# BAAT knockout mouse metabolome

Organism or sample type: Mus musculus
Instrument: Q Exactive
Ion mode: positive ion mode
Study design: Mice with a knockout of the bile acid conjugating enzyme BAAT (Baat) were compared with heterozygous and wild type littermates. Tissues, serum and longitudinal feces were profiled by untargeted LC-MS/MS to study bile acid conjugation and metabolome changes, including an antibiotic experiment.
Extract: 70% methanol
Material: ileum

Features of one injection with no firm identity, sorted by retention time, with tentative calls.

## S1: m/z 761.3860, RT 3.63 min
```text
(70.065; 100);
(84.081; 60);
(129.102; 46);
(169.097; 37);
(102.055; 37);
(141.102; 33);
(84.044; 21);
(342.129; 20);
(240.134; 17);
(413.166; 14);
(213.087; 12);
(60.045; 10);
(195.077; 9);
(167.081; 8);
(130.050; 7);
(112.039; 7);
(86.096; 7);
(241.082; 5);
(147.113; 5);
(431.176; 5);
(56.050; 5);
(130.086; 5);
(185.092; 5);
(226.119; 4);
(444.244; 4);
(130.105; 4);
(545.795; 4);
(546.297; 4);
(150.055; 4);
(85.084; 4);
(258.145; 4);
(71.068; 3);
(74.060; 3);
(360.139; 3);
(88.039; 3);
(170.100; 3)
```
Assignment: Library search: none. Formula: undetermined. Low-mass fragments fit 169.097 C8H13N2O2+, 167.081 C8H11N2O2+, 147.113 C6H15N2O2+, 141.102 C7H13N2O+, 130.050 C5H8NO3+, 129.102 C6H13N2O+, 112.039 C5H6NO2+, 102.055 C4H8NO2+, 86.096 C5H12N+, 84.081 C5H10N+, 84.044 C4H6NO+, 70.065 C4H8N+, 60.045 C2H6NO+, 56.050 C3H6N+.

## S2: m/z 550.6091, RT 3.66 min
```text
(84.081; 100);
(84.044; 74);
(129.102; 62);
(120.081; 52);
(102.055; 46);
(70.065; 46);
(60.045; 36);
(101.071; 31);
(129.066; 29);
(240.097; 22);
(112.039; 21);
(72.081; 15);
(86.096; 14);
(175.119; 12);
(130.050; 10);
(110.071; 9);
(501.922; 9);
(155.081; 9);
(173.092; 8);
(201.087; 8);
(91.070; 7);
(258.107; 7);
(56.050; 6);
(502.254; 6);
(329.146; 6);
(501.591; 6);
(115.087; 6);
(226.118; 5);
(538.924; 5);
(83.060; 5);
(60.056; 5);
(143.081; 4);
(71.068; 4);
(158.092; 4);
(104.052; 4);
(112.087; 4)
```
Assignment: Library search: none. Formula: undetermined. Low-mass fragments fit 173.092 C7H13N2O3+, 155.081 C7H11N2O2+, 130.050 C5H8NO3+, 129.102 C6H13N2O+, 129.066 C5H9N2O2+, 120.081 C8H10N+, 115.087 C5H11N2O+, 112.039 C5H6NO2+, 110.071 C5H8N3+, 102.055 C4H8NO2+, 101.071 C4H9N2O+, 86.096 C5H12N+, 84.081 C5H10N+, 84.044 C4H6NO+, 72.081 C4H10N+, 70.065 C4H8N+, 60.045 C2H6NO+, 56.050 C3H6N+.

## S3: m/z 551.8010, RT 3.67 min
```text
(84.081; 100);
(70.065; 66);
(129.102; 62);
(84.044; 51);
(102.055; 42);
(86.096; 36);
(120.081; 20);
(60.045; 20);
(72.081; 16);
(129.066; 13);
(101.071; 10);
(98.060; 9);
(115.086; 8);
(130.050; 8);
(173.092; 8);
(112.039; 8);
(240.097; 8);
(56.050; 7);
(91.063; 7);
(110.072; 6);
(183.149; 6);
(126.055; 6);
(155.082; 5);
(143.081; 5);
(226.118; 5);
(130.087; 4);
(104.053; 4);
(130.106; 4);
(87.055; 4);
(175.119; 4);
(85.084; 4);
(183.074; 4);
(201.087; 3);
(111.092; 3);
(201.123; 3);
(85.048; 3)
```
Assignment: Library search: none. Formula: undetermined. Low-mass fragments fit 130.050 C5H8NO3+, 129.102 C6H13N2O+, 129.066 C5H9N2O2+, 126.055 C6H8NO2+, 120.081 C8H10N+, 115.086 C5H11N2O+, 112.039 C5H6NO2+, 102.055 C4H8NO2+, 101.071 C4H9N2O+, 98.060 C5H8NO+, 86.096 C5H12N+, 84.081 C5H10N+, 84.044 C4H6NO+, 72.081 C4H10N+, 70.065 C4H8N+, 60.045 C2H6NO+, 56.050 C3H6N+.

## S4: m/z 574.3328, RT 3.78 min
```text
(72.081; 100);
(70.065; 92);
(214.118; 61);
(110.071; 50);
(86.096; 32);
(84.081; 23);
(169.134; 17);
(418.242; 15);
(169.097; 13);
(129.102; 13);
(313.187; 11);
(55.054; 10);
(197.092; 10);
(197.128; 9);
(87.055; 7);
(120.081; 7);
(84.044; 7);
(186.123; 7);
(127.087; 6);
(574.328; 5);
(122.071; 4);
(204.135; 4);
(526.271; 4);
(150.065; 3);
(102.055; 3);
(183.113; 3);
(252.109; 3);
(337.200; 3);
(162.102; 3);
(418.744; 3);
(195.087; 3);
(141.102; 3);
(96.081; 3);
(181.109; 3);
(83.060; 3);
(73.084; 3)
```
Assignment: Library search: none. Formula candidates: C27H48N3O10+ (100% of fragment height). Low-mass fragments fit 169.134 C9H17N2O+, 169.097 C8H13N2O2+, 129.102 C6H13N2O+, 127.087 C6H11N2O+, 120.081 C8H10N+, 110.071 C5H8N3+, 87.055 C3H7N2O+, 86.096 C5H12N+, 84.081 C5H10N+, 84.044 C4H6NO+, 72.081 C4H10N+, 70.065 C4H8N+, 55.054 C4H7+.

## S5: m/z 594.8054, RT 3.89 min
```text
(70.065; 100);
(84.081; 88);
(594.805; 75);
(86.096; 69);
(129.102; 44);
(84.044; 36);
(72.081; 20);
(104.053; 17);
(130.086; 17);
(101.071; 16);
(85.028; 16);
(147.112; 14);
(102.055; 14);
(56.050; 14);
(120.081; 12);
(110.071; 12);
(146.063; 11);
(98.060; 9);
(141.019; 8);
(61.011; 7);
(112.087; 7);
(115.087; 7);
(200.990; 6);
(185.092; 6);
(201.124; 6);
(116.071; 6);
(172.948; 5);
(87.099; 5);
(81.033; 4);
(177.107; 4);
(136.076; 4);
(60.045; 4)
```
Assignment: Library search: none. Formula: undetermined. Low-mass fragments fit 147.112 C6H15N2O2+, 141.019 C6H5O4+, 130.086 C6H12NO2+, 129.102 C6H13N2O+, 120.081 C8H10N+, 116.071 C5H10NO2+, 115.087 C5H11N2O+, 112.087 C5H10N3+, 110.071 C5H8N3+, 102.055 C4H8NO2+, 101.071 C4H9N2O+, 98.060 C5H8NO+, 86.096 C5H12N+, 85.028 C4H5O2+, 84.081 C5H10N+, 84.044 C4H6NO+, 72.081 C4H10N+, 70.065 C4H8N+, 56.050 C3H6N+.

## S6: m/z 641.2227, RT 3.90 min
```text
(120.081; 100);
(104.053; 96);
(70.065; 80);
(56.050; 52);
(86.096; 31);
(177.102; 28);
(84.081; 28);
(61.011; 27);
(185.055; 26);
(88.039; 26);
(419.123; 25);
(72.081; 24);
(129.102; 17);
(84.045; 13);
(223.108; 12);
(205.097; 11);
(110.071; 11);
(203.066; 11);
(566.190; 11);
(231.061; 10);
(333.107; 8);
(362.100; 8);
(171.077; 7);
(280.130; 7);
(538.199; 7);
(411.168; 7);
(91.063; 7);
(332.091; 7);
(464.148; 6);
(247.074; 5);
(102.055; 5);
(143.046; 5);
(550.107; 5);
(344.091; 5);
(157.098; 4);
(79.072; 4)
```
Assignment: Ion C26H37N6O11S+, likely [M+H]+ of C26H36N6O11S; structure open. Estimated probability 0.85.
Structure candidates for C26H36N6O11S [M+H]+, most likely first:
17% CSCCC(NC(=O)C(CC(=O)O)NC(=O)C(N)CC(=O)O)C(=O)NCC(=O)NC(Cc1ccccc1)C(=O)NCC(=O)O (in silico)
83% other
Peaks:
56.050 C3H6N+
61.011 C2H5S+
70.065 C4H8N+
72.081 C4H10N+
84.045 C4H6NO+
84.081 C5H10N+
86.096 C5H12N+
88.039 C3H6NO2+
102.055 C4H8NO2+
104.053 C4H10NS+
110.071 C5H8N3+
120.081 C8H10N+
129.102 C6H13N2O+
143.046 C5H7N2O3+
171.077 C7H11N2O3+
177.102 C10H13N2O+
185.055 C7H9N2O4+
205.097 C11H13N2O2+
223.108 C11H15N2O3+
464.148 C21H26N3O7S+
566.190 C24H32N5O9S+

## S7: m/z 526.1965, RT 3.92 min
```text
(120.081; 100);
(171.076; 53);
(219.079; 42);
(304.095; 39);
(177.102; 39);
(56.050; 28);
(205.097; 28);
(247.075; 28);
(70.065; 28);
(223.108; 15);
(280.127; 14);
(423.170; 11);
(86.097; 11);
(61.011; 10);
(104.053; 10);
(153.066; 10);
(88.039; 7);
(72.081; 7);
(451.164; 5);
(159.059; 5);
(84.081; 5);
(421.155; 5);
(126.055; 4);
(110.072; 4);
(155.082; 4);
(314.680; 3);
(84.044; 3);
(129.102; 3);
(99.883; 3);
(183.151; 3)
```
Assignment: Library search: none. Formula: undetermined. Low-mass fragments fit 171.076 C7H11N2O3+, 120.081 C8H10N+, 88.039 C3H6NO2+, 86.097 C5H12N+, 72.081 C4H10N+, 70.065 C4H8N+, 56.050 C3H6N+.

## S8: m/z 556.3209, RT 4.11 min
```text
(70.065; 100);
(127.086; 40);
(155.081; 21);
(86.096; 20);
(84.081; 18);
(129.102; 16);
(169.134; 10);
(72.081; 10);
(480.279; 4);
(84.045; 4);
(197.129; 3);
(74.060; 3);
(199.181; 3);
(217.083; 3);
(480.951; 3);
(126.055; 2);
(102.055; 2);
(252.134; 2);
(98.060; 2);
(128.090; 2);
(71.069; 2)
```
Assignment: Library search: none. Formula: undetermined. Low-mass fragments fit 169.134 C9H17N2O+, 155.081 C7H11N2O2+, 129.102 C6H13N2O+, 127.086 C6H11N2O+, 86.096 C5H12N+, 84.081 C5H10N+, 72.081 C4H10N+, 70.065 C4H8N+.

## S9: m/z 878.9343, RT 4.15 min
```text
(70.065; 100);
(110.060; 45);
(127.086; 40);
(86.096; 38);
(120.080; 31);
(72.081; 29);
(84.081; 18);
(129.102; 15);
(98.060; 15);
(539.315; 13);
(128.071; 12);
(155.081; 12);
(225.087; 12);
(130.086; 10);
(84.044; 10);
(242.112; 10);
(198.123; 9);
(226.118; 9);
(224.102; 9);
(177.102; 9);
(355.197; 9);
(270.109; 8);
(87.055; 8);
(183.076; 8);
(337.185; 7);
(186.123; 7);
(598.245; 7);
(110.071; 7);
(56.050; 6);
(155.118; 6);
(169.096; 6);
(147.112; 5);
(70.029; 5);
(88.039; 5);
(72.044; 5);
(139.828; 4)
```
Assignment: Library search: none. Formula: undetermined. Low-mass fragments fit 155.118 C8H15N2O+, 155.081 C7H11N2O2+, 147.112 C6H15N2O2+, 129.102 C6H13N2O+, 128.071 C6H10NO2+, 127.086 C6H11N2O+, 120.080 C8H10N+, 110.071 C5H8N3+, 110.060 C6H8NO+, 98.060 C5H8NO+, 87.055 C3H7N2O+, 86.096 C5H12N+, 84.081 C5H10N+, 84.044 C4H6NO+, 72.081 C4H10N+, 70.065 C4H8N+, 70.029 C3H4NO+, 56.050 C3H6N+.

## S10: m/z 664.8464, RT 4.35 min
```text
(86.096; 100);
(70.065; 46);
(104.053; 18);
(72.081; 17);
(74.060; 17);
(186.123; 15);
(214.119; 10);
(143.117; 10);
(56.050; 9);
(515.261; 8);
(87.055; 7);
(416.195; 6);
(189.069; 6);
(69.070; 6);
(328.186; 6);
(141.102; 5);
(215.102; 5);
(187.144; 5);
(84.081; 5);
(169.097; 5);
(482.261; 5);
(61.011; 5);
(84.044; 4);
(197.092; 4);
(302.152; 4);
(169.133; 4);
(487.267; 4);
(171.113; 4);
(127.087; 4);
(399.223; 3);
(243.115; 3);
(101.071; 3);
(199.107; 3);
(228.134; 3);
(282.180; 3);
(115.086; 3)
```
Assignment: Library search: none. Formula: undetermined. Low-mass fragments fit 141.102 C7H13N2O+, 87.055 C3H7N2O+, 86.096 C5H12N+, 74.060 C3H8NO+, 72.081 C4H10N+, 70.065 C4H8N+, 69.070 C5H9+, 56.050 C3H6N+.

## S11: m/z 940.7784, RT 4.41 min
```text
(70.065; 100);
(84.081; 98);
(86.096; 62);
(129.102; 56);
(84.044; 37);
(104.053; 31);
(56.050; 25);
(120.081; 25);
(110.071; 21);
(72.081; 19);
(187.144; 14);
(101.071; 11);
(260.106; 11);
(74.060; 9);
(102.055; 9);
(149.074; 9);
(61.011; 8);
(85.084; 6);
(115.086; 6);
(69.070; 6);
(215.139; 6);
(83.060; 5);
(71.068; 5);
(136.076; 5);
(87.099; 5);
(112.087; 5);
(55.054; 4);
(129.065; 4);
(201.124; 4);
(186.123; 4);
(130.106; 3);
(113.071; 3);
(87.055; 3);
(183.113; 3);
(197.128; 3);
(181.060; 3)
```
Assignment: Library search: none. Formula: undetermined. Low-mass fragments fit 136.076 C8H10NO+, 129.102 C6H13N2O+, 120.081 C8H10N+, 115.086 C5H11N2O+, 110.071 C5H8N3+, 102.055 C4H8NO2+, 101.071 C4H9N2O+, 86.096 C5H12N+, 84.081 C5H10N+, 84.044 C4H6NO+, 83.060 C4H7N2+, 74.060 C3H8NO+, 72.081 C4H10N+, 70.065 C4H8N+, 69.070 C5H9+, 56.050 C3H6N+.

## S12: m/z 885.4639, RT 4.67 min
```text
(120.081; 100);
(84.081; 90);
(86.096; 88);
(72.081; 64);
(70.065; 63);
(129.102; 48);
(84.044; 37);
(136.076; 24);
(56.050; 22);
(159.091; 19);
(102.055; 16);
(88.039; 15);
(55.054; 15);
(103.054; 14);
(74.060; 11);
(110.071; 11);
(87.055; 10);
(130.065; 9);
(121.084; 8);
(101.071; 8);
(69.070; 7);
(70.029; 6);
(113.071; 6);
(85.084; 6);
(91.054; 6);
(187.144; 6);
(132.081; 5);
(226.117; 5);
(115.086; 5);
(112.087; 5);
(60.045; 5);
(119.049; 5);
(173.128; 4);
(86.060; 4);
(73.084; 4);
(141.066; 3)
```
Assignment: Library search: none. Formula: undetermined. Low-mass fragments fit 159.091 C10H11N2+, 136.076 C8H10NO+, 132.081 C9H10N+, 130.065 C9H8N+, 129.102 C6H13N2O+, 120.081 C8H10N+, 115.086 C5H11N2O+, 113.071 C5H9N2O+, 112.087 C5H10N3+, 110.071 C5H8N3+, 103.054 C8H7+, 102.055 C4H8NO2+, 101.071 C4H9N2O+, 91.054 C7H7+, 88.039 C3H6NO2+, 87.055 C3H7N2O+, 86.096 C5H12N+, 84.081 C5H10N+, 84.044 C4H6NO+, 74.060 C3H8NO+, 72.081 C4H10N+, 70.065 C4H8N+, 70.029 C3H4NO+, 69.070 C5H9+, 60.045 C2H6NO+, 56.050 C3H6N+, 55.054 C4H7+.

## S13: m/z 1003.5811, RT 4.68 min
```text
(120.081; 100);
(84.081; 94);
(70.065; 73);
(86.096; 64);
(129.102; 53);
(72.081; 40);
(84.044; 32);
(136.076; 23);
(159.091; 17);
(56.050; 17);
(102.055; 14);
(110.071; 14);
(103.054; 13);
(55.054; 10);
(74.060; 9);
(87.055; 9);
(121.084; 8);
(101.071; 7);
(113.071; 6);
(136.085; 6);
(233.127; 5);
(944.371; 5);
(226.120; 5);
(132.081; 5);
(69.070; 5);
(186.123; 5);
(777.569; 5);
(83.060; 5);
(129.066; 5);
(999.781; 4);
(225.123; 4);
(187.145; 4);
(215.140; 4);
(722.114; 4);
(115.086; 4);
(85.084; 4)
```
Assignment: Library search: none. Formula: undetermined. Low-mass fragments fit 159.091 C10H11N2+, 136.076 C8H10NO+, 132.081 C9H10N+, 129.102 C6H13N2O+, 120.081 C8H10N+, 113.071 C5H9N2O+, 110.071 C5H8N3+, 103.054 C8H7+, 102.055 C4H8NO2+, 101.071 C4H9N2O+, 87.055 C3H7N2O+, 86.096 C5H12N+, 84.081 C5H10N+, 84.044 C4H6NO+, 74.060 C3H8NO+, 72.081 C4H10N+, 70.065 C4H8N+, 69.070 C5H9+, 56.050 C3H6N+, 55.054 C4H7+.

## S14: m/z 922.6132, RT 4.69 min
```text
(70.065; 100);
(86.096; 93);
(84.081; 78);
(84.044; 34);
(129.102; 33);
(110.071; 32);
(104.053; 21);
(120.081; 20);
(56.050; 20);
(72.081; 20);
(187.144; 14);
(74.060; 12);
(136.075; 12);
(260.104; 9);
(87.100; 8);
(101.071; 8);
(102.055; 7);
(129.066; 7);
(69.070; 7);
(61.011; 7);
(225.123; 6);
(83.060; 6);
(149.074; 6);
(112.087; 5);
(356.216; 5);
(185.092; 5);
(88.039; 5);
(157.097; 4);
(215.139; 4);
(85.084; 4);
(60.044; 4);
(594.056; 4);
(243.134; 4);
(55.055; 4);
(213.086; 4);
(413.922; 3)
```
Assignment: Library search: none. Formula: undetermined. Low-mass fragments fit 136.075 C8H10NO+, 129.102 C6H13N2O+, 129.066 C5H9N2O2+, 120.081 C8H10N+, 112.087 C5H10N3+, 110.071 C5H8N3+, 102.055 C4H8NO2+, 101.071 C4H9N2O+, 86.096 C5H12N+, 84.081 C5H10N+, 84.044 C4H6NO+, 83.060 C4H7N2+, 74.060 C3H8NO+, 72.081 C4H10N+, 70.065 C4H8N+, 69.070 C5H9+, 56.050 C3H6N+.

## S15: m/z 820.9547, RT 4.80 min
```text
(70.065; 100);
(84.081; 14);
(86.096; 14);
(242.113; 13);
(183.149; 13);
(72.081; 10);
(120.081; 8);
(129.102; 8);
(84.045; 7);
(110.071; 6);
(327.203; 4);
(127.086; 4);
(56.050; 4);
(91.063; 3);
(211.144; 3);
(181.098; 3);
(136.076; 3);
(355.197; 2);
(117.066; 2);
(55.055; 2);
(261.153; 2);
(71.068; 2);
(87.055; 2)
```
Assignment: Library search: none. Formula: undetermined. Low-mass fragments fit 129.102 C6H13N2O+, 120.081 C8H10N+, 110.071 C5H8N3+, 86.096 C5H12N+, 84.081 C5H10N+, 84.045 C4H6NO+, 72.081 C4H10N+, 70.065 C4H8N+.
